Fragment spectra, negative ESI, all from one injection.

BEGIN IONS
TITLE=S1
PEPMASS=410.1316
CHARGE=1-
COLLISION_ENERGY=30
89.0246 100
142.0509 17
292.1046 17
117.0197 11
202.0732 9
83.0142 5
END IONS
Ion formula probably C15H24NO12-. RT 1.4 min.
Annotated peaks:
83.0142: C4H3O2-
89.0246: C3H5O3-
117.0197: C4H5O4-
142.0509: C6H8NO3-
292.1046: C11H18NO8-

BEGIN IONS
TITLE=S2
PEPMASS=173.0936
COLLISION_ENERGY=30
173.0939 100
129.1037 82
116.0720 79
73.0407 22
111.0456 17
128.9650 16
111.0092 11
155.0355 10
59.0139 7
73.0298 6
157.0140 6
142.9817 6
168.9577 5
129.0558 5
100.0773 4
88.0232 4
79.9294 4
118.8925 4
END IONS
[M-H]- of C7H14N2O3; a weak lead is Gly-Val, CC(C)C(NC(=O)CN)C(=O)O or something close to it. The spectrum may be mixed. RT 1.5 min.
Annotated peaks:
59.0139: C2H3O2-
73.0298: C3H5O2-
73.0407: C2H5N2O-
100.0773: C5H10NO-
111.0456: C6H7O2-
116.0720: C5H10NO2-
129.0558: C6H9O3-
129.1037: C6H13N2O-
173.0939: precursor
Ranked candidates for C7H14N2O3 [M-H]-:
0.53 Gly-Val, CC(C)C(NC(=O)CN)C(=O)O
0.47 other

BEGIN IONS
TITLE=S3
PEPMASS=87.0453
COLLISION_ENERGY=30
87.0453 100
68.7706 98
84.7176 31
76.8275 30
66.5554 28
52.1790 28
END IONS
Ion formula probably C4H7O2-. May be an in-source fragment. Much of the strong signal is not assigned to this ion. RT 1.5 min.

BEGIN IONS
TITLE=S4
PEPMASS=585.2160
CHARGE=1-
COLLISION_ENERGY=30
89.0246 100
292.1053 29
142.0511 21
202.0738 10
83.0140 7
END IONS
Ion formula probably C22H37N2O16-. RT 1.5 min.
Annotated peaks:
83.0140: C4H3O2-
89.0246: C3H5O3-
142.0511: C6H8NO3-
292.1053: C14H16N2O5-•

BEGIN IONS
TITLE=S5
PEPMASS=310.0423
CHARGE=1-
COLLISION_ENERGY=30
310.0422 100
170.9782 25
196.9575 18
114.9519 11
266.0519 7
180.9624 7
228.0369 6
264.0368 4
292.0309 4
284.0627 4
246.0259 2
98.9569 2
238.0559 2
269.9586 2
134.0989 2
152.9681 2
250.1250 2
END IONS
Likely inorganic or metal-containing ion. RT 1.5 min.

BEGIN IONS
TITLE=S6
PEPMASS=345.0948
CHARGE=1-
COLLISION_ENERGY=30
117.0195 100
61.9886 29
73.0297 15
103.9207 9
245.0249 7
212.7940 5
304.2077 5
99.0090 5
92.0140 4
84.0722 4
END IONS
Ion formula probably C13H17N2O9-. Another ion of the same compound would help confirm this. RT 1.5 min.
Annotated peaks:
73.0297: C3H5O2-
99.0090: C4H3O3-
117.0195: C4H5O4-

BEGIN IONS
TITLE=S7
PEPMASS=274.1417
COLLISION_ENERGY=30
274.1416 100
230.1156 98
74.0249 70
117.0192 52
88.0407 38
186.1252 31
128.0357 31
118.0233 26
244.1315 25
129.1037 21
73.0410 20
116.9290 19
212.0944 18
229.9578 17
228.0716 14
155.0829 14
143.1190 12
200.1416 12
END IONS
C11H20N3O5-; most likely C11H21N3O5 as [M-H]-. No structure assigned. RT 1.5 min.
Annotated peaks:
73.0410: C2H5N2O-
74.0249: C2H4NO2-
88.0407: C3H6NO2-
117.0192: C4H5O4-
128.0357: C5H6NO3-
129.1037: C6H13N2O-
143.1190: C7H15N2O-
155.0829: C7H11N2O2-
186.1252: C8H16N3O2-
274.1416: precursor
Ranked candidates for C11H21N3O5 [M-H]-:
0.50 Gly-Val-Thr, CC(C)C(NC(=O)CN)C(=O)NC(C(=O)O)C(C)O
0.50 other

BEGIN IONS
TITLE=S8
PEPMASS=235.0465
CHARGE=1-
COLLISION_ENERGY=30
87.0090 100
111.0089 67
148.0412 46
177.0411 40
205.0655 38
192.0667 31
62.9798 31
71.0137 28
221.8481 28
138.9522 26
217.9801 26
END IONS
Ion formula probably C8H11O8-. RT 1.5 min.
Annotated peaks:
71.0137: C3H3O2-
87.0090: C3H3O3-
111.0089: C5H3O3-
177.0411: C6H9O6-

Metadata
Mass spectrometer: Thermo Scientific Q Exactive Plus
